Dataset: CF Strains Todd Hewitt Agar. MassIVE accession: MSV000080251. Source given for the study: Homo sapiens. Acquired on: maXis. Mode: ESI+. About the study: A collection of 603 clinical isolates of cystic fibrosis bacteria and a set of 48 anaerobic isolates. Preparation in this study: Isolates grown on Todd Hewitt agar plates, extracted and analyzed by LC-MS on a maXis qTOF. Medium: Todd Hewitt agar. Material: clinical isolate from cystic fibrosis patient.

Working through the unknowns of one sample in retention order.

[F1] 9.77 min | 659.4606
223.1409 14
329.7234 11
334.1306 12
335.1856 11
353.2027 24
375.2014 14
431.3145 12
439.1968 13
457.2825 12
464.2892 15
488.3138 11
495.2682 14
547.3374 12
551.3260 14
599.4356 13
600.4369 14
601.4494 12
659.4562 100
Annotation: Ion C36H64N2NaO7+, likely [M+Na]+ of C36H64N2O7; structure open. This scan alone may not settle the call. Confidence 0.84.
Assigned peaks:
  223.1409: C10H20N2NaO2+
  335.1856: C19H27O5+
  547.3374: C28H48N2NaO7+
  599.4356: C34H60N2NaO5+
  601.4494: C34H62N2NaO5+
  659.4562: C36H64N2NaO7+ (precursor)

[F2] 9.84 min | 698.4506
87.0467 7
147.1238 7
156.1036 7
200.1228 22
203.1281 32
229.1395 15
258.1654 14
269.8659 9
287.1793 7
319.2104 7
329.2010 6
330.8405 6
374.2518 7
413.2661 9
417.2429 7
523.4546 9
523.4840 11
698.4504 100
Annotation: Fragments with one fitting formula: 147.1238 C5H15N4O+.

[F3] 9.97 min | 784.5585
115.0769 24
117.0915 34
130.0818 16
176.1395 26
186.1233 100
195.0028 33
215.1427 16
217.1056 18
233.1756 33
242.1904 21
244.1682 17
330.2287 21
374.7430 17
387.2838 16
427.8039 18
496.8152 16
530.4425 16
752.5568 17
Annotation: Fragments with one fitting formula: 117.0915 C6H13O2+.

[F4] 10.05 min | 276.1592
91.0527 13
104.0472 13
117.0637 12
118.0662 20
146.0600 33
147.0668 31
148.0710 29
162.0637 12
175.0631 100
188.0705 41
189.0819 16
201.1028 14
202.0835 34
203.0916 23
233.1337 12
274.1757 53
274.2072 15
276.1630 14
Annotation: Ion C16H22NO3+, likely [M+H]+ of C16H21NO3; structure open.

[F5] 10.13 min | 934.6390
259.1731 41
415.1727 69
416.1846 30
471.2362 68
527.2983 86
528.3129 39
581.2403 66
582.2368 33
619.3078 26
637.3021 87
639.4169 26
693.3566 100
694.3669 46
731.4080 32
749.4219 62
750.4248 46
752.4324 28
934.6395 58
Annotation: Best ion formula, uncertain: C56H88NO10+. This ion alone may not settle the call. Confidence 0.64.
Assigned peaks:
  415.1727: C23H27O7+
  416.1846: C26H26NO4+
  471.2362: C27H35O7+
  527.2983: C31H43O7+
  581.2403: C32H37O10+
  637.3021: C36H45O10+
  693.3566: C40H53O10+
  749.4219: C44H61O10+
  750.4248: C43H60NO10+
  752.4324: C43H62NO10+
  934.6395: C56H88NO10+ (precursor)

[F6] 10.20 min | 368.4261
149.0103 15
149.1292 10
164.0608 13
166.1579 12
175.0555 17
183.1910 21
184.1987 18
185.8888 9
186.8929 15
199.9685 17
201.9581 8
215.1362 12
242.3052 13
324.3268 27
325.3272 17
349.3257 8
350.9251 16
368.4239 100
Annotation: Best ion formula, uncertain: C25H54N+. This scan alone may not settle the call.

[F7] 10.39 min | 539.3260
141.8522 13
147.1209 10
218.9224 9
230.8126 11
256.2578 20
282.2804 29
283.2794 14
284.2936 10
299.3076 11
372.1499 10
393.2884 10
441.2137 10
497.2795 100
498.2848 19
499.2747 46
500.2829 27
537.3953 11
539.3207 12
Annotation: Ion formula C31H49NaO4P+; adduct and structure open. This ion alone may not settle the call.

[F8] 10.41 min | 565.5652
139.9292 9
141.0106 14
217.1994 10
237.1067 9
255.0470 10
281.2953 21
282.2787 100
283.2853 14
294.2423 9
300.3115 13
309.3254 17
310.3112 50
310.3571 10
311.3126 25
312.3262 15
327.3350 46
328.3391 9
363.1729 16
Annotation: Best ion formula, uncertain: C36H73N2O2+. Confidence 0.54.
Assigned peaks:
  281.2953: C18H37N2+
  282.2787: C18H36NO+
  294.2423: C18H32NO2+
  309.3254: C20H41N2+
  310.3112: C20H40NO+
  312.3262: C20H42NO+
  327.3350: C20H43N2O+
Ranked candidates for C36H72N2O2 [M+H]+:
  N-[2-(hexadecanoylamino)ethyl]octadecanamide, CCCCCCCCCCCCCCCCCC(=O)NCCNC(=O)CCCCCCCCCCCCCCC, p=0.20
  N-[4-(hexadecanoylamino)butyl]hexadecanamide, CCCCCCCCCCCCCCCC(=O)NCCCCNC(=O)CCCCCCCCCCCCCCC, p=0.10
  none of these, p=0.70

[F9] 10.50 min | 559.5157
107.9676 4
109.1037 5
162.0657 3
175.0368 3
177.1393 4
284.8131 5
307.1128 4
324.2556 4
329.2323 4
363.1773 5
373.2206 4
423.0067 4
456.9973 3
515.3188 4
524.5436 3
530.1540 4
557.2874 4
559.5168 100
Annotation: Best ion formula, uncertain: C34H68N2NaO2+. This ion alone may not settle the call.

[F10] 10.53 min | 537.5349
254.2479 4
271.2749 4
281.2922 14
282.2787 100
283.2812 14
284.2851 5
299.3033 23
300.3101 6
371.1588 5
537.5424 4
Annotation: Ion C34H69N2O2+, likely [M+H]+ of C34H68N2O2; structure open. This scan alone may not settle the call. Confidence 0.75.
Assigned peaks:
  254.2479: C16H32NO+
  271.2749: C16H35N2O+
  281.2922: C18H37N2+
  282.2787: C18H36NO+
  299.3033: C18H39N2O+
Ranked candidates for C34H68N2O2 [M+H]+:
  N-[2-(hexadecanoylamino)ethyl]hexadecanamide, CCCCCCCCCCCCCCCC(=O)NCCNC(=O)CCCCCCCCCCCCCCC, p=0.27
  2-hexyl-N-[2-(2-hexyldecanoylamino)ethyl]decanamide, CCCCCCCCC(CCCCCC)C(=O)NCCNC(=O)C(CCCCCC)CCCCCCCC, p=0.03
  none of these, p=0.70

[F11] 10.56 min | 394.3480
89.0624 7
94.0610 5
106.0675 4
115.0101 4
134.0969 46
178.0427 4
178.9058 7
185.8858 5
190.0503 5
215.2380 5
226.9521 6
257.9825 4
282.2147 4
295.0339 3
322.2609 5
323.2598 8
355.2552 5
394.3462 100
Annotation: [M+H]+ of C28H43N; best candidate, uncertain: DODPA, CC(C)(C)CC(C)(C)c1ccc(Nc2ccc(C(C)(C)CC(C)(C)C)cc2)cc1. Confidence 0.70.
Assigned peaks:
  134.0969: C9H12N+
  394.3462: C28H44N+ (precursor)
Ranked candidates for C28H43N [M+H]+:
  DODPA, CC(C)(C)CC(C)(C)c1ccc(Nc2ccc(C(C)(C)CC(C)(C)C)cc2)cc1, p=0.70
  none of these, p=0.30

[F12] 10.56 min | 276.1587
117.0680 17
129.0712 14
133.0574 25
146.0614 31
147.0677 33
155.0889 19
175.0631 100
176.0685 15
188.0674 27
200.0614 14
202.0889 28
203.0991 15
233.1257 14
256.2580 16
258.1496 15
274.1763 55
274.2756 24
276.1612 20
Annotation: Ion C16H22NO3+, likely [M+H]+ of C16H21NO3; structure open. Some main peaks are unassigned, so the spectrum may be mixed.

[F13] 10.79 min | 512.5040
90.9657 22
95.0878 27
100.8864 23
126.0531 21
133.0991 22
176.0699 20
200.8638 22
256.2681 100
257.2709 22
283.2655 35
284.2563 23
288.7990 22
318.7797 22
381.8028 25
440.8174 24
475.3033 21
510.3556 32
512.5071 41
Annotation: Best ion formula, uncertain: C32H66NO3+. Some main peaks are unassigned, so the spectrum may be mixed.

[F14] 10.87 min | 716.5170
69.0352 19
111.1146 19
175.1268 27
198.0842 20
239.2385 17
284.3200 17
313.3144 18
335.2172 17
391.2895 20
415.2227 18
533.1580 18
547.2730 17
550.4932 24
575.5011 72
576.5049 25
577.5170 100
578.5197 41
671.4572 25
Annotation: Best ion formula, uncertain: C39H75NO8P+. This scan alone may not settle the call.

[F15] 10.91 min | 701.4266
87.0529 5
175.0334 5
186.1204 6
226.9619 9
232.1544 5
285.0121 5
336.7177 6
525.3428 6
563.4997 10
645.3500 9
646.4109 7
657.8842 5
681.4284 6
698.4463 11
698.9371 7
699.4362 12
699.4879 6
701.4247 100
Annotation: Best ion formula, uncertain: C40H61O10+. This scan alone may not settle the call.

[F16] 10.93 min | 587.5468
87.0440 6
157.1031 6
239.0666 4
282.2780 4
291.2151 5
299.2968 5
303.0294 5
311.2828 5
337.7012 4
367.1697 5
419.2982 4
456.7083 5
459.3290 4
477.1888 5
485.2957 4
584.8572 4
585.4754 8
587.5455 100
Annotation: Best ion formula, uncertain: C36H72N2NaO2+. This ion alone may not settle the call.

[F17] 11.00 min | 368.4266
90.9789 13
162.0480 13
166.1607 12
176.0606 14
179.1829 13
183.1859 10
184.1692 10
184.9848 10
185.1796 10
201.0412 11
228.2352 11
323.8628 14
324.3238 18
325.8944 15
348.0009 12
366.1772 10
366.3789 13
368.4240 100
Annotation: Best ion formula, uncertain: C25H54N+. This scan alone may not settle the call. Some main peaks are unassigned, so the spectrum may be mixed.

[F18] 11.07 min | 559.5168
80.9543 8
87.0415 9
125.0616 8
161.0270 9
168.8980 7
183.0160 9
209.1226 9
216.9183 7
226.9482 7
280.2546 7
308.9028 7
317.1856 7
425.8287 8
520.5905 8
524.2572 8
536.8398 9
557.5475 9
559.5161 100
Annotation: Best ion formula, uncertain: C34H68N2NaO2+. This ion alone may not settle the call.

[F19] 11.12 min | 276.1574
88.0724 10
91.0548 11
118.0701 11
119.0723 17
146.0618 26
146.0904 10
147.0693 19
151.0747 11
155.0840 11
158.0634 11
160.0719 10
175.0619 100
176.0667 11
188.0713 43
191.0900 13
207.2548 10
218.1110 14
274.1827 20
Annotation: Ion C16H22NO3+, likely [M+H]+ of C16H21NO3; structure open. This scan alone may not settle the call. Confidence 0.82.
Assigned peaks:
  91.0548: C7H7+
  151.0747: C9H11O2+
  155.0840: C12H11+
  188.0713: C11H10NO2+
Ranked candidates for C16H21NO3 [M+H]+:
  CCCC(O)CCCc1nc2ccccc2c(O)c1O (in silico), p=0.07
  3-hydroxy-2-(7-hydroxyheptyl)-1H-quinolin-4-one, OCCCCCCCc1nc2ccccc2c(O)c1O (in silico), p=0.06
  none of these, p=0.87

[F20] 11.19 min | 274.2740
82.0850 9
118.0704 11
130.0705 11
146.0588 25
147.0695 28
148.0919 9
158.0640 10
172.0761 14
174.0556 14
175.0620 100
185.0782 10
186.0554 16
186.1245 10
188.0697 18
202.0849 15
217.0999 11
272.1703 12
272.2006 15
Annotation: Best ion formula, uncertain: C16H36NO2+. Some main peaks are unassigned, so the spectrum may be mixed.

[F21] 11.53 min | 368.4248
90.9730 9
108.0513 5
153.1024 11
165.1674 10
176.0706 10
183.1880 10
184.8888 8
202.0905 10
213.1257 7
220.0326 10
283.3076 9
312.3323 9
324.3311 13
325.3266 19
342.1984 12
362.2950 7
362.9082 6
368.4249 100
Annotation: Best ion formula, uncertain: C25H54N+. This scan alone may not settle the call.

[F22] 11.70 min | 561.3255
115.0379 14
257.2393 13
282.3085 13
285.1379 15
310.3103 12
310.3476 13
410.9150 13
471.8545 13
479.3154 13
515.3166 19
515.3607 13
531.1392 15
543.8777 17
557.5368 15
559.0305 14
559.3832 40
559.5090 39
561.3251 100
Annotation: Precursor loses CH2O2 to 515.3166.

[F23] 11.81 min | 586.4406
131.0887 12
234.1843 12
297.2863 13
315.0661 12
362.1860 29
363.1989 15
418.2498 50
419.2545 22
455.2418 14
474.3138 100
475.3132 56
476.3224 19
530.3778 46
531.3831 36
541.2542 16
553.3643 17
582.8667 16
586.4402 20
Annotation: Ion C36H61NO3P+, likely [M+H]+ of C36H60NO3P; structure open. Class: Benzene and substituted derivatives. This scan alone may not settle the call. Confidence 0.77.
Assigned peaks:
  362.1860: C20H29NO3P+
  418.2498: C24H37NO3P+
  474.3138: C28H45NO3P+
  530.3778: C32H53NO3P+
  586.4402: C36H61NO3P+ (precursor)
Ranked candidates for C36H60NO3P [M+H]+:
  CCCCN(CCCC)P(=O)(Oc1ccc(C(C)(C)C)cc1C(C)(C)C)Oc1ccc(C(C)(C)C)cc1C(C)(C)C (in silico), p=0.09
  CC(C)(C)c1cc(C(C)(C)C)c(OP(N)(=O)Oc2c(C(C)(C)C)cc(C(C)(C)C)cc2C(C)(C)C)c(C(C)(C)C)c1 (in silico), p=0.03
  none of these, p=0.88

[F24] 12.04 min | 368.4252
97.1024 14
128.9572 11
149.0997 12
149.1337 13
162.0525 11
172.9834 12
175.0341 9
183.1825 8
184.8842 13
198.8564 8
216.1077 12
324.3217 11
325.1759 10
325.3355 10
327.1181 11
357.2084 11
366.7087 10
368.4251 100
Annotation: Best ion formula, uncertain: C25H54N+. This scan alone may not settle the call.

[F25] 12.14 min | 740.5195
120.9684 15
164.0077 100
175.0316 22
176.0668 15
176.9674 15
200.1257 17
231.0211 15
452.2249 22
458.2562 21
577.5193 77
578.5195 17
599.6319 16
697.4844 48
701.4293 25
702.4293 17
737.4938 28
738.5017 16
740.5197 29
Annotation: Tentatively the lipid PE 34:1 (C39H76NO8P, [M+Na]+).
